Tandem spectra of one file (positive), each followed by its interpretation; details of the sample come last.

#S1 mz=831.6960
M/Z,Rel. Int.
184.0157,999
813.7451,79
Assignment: Probably SM 42:1;O3, C47H95N2O7P, as [M+H]+. A better scan would help confirm this. Confidence 0.72. tR 1353 s.
Peaks: 184.0157 = C7H7NO3P+

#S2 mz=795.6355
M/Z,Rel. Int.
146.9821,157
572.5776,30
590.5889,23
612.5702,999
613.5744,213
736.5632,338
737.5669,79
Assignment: Ion C44H89N2NaO6P+, likely [M+Na]+ of C44H89N2O6P; structure open. Likely class: Sphingolipids. Confidence 0.78. tR 1362 s.
Peaks: 736.5632 = C41H80NNaO6P+ (C3H9N lost); 146.9821 = C2H5NaO4P+

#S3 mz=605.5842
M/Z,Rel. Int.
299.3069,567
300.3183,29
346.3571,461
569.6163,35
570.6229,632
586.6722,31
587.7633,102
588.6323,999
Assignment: Reads as inorganic or metal-containing ion. Confidence 0.65. tR 1362 s.

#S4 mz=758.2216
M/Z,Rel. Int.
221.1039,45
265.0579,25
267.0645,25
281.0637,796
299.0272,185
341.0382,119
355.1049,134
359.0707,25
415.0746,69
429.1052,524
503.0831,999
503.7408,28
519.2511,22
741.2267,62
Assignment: Reads as siloxane background ion. A better scan would help confirm this. Confidence 0.93. tR 1372 s.

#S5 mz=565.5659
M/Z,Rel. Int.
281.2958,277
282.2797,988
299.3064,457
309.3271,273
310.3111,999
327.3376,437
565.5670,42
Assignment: Likely N-[2-(hexadecanoylamino)ethyl]octadecanamide, CCCCCCCCCCCCCCCCCC(=O)NCCNC(=O)CCCCCCCCCCCCCCC or a close isomer (C36H72N2O2, [M+H]+). Likely class: Fatty Acyls. Confidence 0.73. tR 1372 s.
Peaks: 565.5670 = C36H73N2O2+ precursor; 327.3376 = C20H43N2O+; 310.3111 = C20H40NO+; 309.3271 = C20H41N2+; 299.3064 = C18H39N2O+; 282.2797 = C18H36NO+; 281.2958 = C18H37N2+
Structure candidates for C36H72N2O2 [M+H]+, most likely first: N-[2-(hexadecanoylamino)ethyl]octadecanamide, CCCCCCCCCCCCCCCCCC(=O)NCCNC(=O)CCCCCCCCCCCCCCC, p=73%; not listed, p=27%

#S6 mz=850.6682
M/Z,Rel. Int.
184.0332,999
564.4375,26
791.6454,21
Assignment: Ion formula probably C50H93NO7P+. Some main peaks are unassigned, so the spectrum may be mixed. tR 1375 s.

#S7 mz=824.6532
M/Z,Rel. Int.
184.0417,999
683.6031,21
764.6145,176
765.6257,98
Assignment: Ion formula probably C48H91NO7P+. A better scan would help confirm this. Some main peaks are unassigned, so the spectrum may be mixed. tR 1379 s.

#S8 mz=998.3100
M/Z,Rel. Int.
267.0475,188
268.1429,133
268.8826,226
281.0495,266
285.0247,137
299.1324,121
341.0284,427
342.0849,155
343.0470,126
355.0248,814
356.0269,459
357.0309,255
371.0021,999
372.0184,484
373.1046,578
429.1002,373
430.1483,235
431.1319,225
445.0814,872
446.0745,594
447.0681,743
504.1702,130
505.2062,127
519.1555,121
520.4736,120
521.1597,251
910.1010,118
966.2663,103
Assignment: Reads as siloxane background ion. A better scan would help confirm this. Confidence 0.93. tR 1381 s.

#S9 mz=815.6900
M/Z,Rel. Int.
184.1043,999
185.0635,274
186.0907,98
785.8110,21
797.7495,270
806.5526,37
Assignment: Ion formula probably C47H94N2O6P+. What was isolated is the M+2 isotope of that ion. tR 1396 s.

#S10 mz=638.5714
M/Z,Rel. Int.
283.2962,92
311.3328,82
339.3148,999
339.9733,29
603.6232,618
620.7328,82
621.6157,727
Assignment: Ion formula probably C39H76NO5+. A better scan would help confirm this. Some main peaks are unassigned, so the spectrum may be mixed. tR 1403 s.

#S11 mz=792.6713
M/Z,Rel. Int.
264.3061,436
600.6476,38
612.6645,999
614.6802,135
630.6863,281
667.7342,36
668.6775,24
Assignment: The ion is C48H90NO7+. A better scan would help confirm this. tR 1410 s.

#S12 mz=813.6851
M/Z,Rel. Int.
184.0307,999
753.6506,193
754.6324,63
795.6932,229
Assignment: Ion C47H94N2O6P+, likely [M+H]+ of C47H93N2O6P; structure open. A better scan would help confirm this. Confidence 0.70. tR 1414 s.
Peaks: 753.6506 = C46H90O5P+ (CH4N2O lost)

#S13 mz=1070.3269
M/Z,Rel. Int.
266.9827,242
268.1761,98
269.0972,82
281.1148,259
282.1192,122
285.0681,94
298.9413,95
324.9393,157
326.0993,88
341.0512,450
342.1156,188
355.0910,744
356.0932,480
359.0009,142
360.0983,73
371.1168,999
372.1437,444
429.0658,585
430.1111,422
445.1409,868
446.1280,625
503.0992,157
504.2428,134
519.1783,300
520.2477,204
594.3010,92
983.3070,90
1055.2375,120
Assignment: Reads as siloxane background ion. A better scan would help confirm this. Confidence 0.93. tR 1416 s.

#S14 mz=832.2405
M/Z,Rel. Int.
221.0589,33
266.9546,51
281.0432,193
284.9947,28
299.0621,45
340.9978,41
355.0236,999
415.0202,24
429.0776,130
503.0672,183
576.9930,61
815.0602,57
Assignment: Reads as siloxane background ion. A better scan would help confirm this. Confidence 0.93. tR 1418 s.

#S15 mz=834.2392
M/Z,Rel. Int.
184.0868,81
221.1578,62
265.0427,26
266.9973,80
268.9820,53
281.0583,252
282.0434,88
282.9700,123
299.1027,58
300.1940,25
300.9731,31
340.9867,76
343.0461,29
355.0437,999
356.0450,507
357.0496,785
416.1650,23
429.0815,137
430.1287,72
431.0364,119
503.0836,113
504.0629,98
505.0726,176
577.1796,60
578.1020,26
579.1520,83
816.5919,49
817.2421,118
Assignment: Reads as siloxane background ion. A better scan would help confirm this. Confidence 0.93. tR 1420 s.

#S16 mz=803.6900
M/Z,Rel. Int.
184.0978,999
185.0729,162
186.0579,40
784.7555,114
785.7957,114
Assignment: Ion formula probably C46H94N2O6P+. What was isolated is the M+2 isotope of that ion. Confidence 0.65. tR 1432 s.

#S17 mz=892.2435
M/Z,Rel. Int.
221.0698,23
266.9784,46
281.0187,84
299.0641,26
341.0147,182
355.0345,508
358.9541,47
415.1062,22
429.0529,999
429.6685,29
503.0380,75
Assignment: Reads as siloxane background ion. A better scan would help confirm this. Confidence 0.93. tR 1434 s.

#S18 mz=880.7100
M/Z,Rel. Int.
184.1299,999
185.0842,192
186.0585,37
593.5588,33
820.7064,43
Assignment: Ion formula probably C52H99NO7P+. A better scan would help confirm this. Some main peaks are unassigned, so the spectrum may be mixed. tR 1435 s.

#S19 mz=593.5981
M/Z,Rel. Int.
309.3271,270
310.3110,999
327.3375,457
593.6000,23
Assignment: Likely CCCCCCCCCCCCCCCCCC(=O)NCCNC(=O)CCCCCCCCCCCCCCCCC or a close isomer (C38H76N2O2, [M+H]+). Likely class: Fatty Acyls. Confidence 0.75. tR 1436 s.
Peaks: 593.6000 = C38H77N2O2+ precursor; 327.3375 = C20H43N2O+; 310.3110 = C20H40NO+; 309.3271 = C20H41N2+
Structure candidates for C38H76N2O2 [M+H]+, most likely first: CCCCCCCCCCCCCCCCCC(=O)NCCNC(=O)CCCCCCCCCCCCCCCCC, p=75%; not listed, p=25%

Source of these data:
Source: Homo sapiens
MS platform: LTQ Velos ETD
Material: blood plasma
Method: LC-MS/MS lipidomics, positive mode
Title: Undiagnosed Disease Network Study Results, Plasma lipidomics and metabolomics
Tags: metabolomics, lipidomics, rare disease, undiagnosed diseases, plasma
